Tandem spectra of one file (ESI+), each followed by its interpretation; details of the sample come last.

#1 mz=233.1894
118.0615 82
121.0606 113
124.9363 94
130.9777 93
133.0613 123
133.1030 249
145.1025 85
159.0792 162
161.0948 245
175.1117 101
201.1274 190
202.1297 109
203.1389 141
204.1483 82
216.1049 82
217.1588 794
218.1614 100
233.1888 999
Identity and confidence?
Best ion formula, uncertain: C16H25O+. tR 6.7 min.

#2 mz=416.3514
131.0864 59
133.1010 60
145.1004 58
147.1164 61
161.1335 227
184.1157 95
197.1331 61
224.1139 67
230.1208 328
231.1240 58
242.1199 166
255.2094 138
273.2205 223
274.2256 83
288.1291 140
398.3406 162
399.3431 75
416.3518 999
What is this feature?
Composition C27H46NO2+; not identified further. tR 6.8 min.

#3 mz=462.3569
124.1118 761 C8H14N+
125.1165 115
133.0629 86
142.1217 561 C8H16NO+
143.1230 173
180.0997 86
221.1483 86
225.1107 89 C12H17O4+
229.1925 84 C17H25+
238.1426 127 C13H20NO3+
239.1484 140
240.1629 85
268.1014 100
272.1672 82
278.1744 82 C16H24NO3+
299.2407 86
446.2354 115
462.3566 999 C28H48NO4+ (precursor)
Best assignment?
Best ion formula, uncertain: C28H48NO4+. (p = 0.57). tR 6.8 min.

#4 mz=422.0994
130.0639 95 C9H8N+
167.0873 36
180.1010 51 C10H14NO2+
255.1484 46
258.0305 293 C14H9ClNO2+
260.0286 103
286.0257 999 C15H9ClNO3+
287.0289 199
288.0227 406
295.1414 140
297.1551 55
318.0531 232 C16H13ClNO4+
320.0456 82 C19H11ClNO2+
346.0789 43
376.0586 46 C18H15ClNO6+ (loss of C2H6O)
378.0515 40
385.0519 38
422.0958 40 C20H21ClNO7+ (precursor)
Which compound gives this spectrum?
Likely O-Des[2-aminoethyl]-O-carboxymethyl dehydroamlodipine, CCOC(=O)c1c(COCC(=O)O)nc(C)c(C(=O)OC)c1-c1ccccc1Cl (C20H20ClNO7, [M+H]+). (p = 0.85). tR 6.9 min.
Chance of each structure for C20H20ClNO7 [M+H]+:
  O-Des[2-aminoethyl]-O-carboxymethyl dehydroamlodipine, CCOC(=O)c1c(COCC(=O)O)nc(C)c(C(=O)OC)c1-c1ccccc1Cl: 85%
  other: 15%

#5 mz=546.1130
331.0712 164 C19H11N2O4+
349.0797 101 C19H13N2O5+
357.0507 33
456.0812 81 C24H14N3O7+ (loss of C3H6O3)
464.0881 61 C26H14N3O6+ (loss of CH6O4)
467.0842 92 C26H15N2O7+ (loss of CH5NO3)
482.0999 38
485.1005 32
492.0812 386 C27H14N3O7+ (loss of 3 H2O)
493.0851 111
494.0845 41
510.0922 999 C27H16N3O8+ (loss of 2 H2O)
511.0961 339
512.0967 64
528.1020 864 C27H18N3O9+ (loss of H2O)
529.1041 318
530.1072 53
546.1137 349 C27H20N3O10+ (precursor)
Best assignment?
Ion C27H20N3O10+, likely [M+H]+ of C27H19N3O10; structure open. (p = 0.87). tR 7.0 min.

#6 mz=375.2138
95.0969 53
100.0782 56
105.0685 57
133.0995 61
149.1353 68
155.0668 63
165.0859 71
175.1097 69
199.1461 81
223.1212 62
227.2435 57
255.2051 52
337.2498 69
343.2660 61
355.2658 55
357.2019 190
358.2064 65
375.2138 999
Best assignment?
Best ion formula, uncertain: C20H32NaO5+. tR 7.0 min.

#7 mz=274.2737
102.0903 22 C5H12NO+
106.0855 129 C4H12NO2+
108.0768 17
121.0674 16
126.0563 17
140.9872 16
156.8630 22
158.0454 15
161.0154 21
183.0772 16
184.2086 16
192.0989 16
203.1722 17
230.2455 78 C14H32NO+ (loss of C2H4O)
256.2625 259 C16H34NO+ (loss of H2O)
257.2668 40
258.2679 22
274.2731 999 C16H36NO2+ (precursor)
Which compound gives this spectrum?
Ion C16H36NO2+, likely [M+H]+ of C16H35NO2; structure open. (p = 0.86). tR 7.0 min.
Chance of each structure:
  Palmitic acid, CCCCCCCCCCCCCCCC(=O)O as [M+NH4]+: 19%
  Lauryldiethanolamine, CCCCCCCCCCCCN(CCO)CCO as [M+H]+: 5%
  other: 76%

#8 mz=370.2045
105.0681 382 C8H9+
119.0840 267 C9H11+
132.0112 999 C4H6NO2S+
133.1017 306 C10H13+
147.0808 219 C10H11O+
171.1195 220 C10H19S+
213.1625 222 C16H21+
215.0586 217
264.1783 222 C16H26NS+
308.0884 444
310.1825 538 C17H28NO2S+ (loss of C2H4O2)
316.1107 251
317.1105 227
324.1978 238 C18H30NO2S+ (loss of CH2O2)
334.1204 348
350.0915 312
355.2565 222
370.2062 398 C19H32NO4S+ (precursor)
Which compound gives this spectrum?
Best ion formula, uncertain: C19H32NO4S+. This scan alone may not settle the call. (p = 0.79). tR 7.2 min.

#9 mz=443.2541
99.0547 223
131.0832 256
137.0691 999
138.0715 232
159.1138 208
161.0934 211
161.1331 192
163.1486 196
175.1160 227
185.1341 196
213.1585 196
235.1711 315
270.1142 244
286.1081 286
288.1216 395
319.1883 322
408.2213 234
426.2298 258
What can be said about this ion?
Mass differences fit NH3 to 426.2298. Fragments with one fitting formula: 163.1486 C12H19+, 161.1331 C12H17+. No confident formula. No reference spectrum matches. tR 7.2 min.

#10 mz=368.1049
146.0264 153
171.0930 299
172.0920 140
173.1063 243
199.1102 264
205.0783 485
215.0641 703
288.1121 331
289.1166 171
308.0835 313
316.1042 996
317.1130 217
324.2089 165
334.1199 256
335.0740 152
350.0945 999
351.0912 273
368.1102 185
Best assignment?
Mass differences fit H2O to 350.0945, C2H4O2 to 308.0835. Tentative formulas, best first: C19H18N3O3S+, score 0.78. Top candidate: [M+H]+ of C19H17N3O3S. If C19H18N3O3S+: main product ions: 350.0945 C19H16N3O2S+, 334.1199 C19H16N3O3+, 316.1042 C19H14N3O2+, 308.0835 C17H14N3OS+, 288.1121 C18H14N3O+, 215.0641 C12H11N2S+, 205.0783 C11H13N2S+, 199.1102 C14H15O+, 173.1063 C11H13N2+, 146.0264 C5H8NO2S+. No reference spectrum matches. tR 7.2 min.

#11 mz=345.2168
146.0600 382 C9H8NO+
147.0563 210
161.0704 161 C9H9N2O+
162.0551 175 C9H8NO2+
170.0600 155 C11H8NO+
184.0744 266 C12H10NO+
185.0721 202
187.0818 127
199.0883 151
201.0650 168 C11H9N2O2+
206.0699 181
216.0634 146 C12H10NO3+
219.0759 236 C11H11N2O3+
240.2299 176
284.1995 399 C19H26NO+ (loss of CH3NO2)
285.1968 999 C18H25N2O+ (loss of C2H4O2)
286.2020 176
345.2163 276 C20H29N2O3+ (precursor)
What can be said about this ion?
Ion C20H29N2O3+, likely [M+H]+ of C20H28N2O3; structure open. This scan alone may not settle the call. (p = 0.71). tR 7.3 min.

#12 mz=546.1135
331.0707 111 C19H11N2O4+
349.0808 98 C19H13N2O5+
436.0936 51
449.0764 46
456.0779 56
464.0876 82 C26H14N3O6+ (loss of CH6O4)
467.0841 92 C26H15N2O7+ (loss of CH5NO3)
468.0920 34
482.0948 40 C26H16N3O7+ (loss of CH2O2 + H2O)
492.0805 377 C27H14N3O7+ (loss of 3 H2O)
493.0818 86
510.0920 999 C27H16N3O8+ (loss of 2 H2O)
511.0944 271
512.0961 63
528.1013 702 C27H18N3O9+ (loss of H2O)
529.1047 247
530.1060 58
546.1140 303 C27H20N3O10+ (precursor)
Identity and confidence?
Ion C27H20N3O10+, likely [M+H]+ of C27H19N3O10; structure open. (p = 0.87). tR 7.5 min.
Chance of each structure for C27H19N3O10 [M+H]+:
  O=C(O)c1cc(N=C2C=C(Nc3ccc(O)c(C(=O)O)c3)C(=Nc3ccc(O)c(C(=O)O)c3)C=C2O)ccc1O: 10%
  other: 90%

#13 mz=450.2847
107.0847 200 C8H11+
121.0985 203
136.0394 439 C7H6NO2+
154.0491 349 C7H8NO3+
166.0504 243 C8H8NO3+
222.1116 552 C12H16NO3+
236.1266 323 C13H18NO3+
250.1413 283 C14H20NO3+
253.1880 180
272.1578 270
286.1862 188
300.1597 360
318.1691 999 C18H24NO4+
319.1734 297
336.1788 859 C18H26NO5+
429.2953 286
430.3041 227
432.2736 189 C25H38NO5+ (loss of H2O)
What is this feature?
Best ion formula, uncertain: C25H40NO6+. (p = 0.79). tR 7.7 min.

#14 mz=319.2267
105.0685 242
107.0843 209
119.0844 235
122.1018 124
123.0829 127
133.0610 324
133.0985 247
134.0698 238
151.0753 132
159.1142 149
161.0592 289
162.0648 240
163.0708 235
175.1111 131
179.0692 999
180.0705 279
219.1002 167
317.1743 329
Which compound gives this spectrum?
Composition C20H31O3+; not identified further. Some main peaks are unassigned, so the spectrum may be mixed. tR 7.7 min.

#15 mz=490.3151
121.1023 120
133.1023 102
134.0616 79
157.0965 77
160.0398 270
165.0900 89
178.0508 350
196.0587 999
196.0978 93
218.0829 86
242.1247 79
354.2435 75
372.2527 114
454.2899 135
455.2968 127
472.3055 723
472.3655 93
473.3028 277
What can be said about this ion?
Mass differences fit H2O to 472.3055. No confident formula. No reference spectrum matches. tR 7.8 min.

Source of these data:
Sample origin: Homo sapiens
Instrument: maXis
Study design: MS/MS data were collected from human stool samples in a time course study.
Sample metadata: material: stool; method: maXis instrument, MS/MS
Project: Human Stool Study from Human Stool
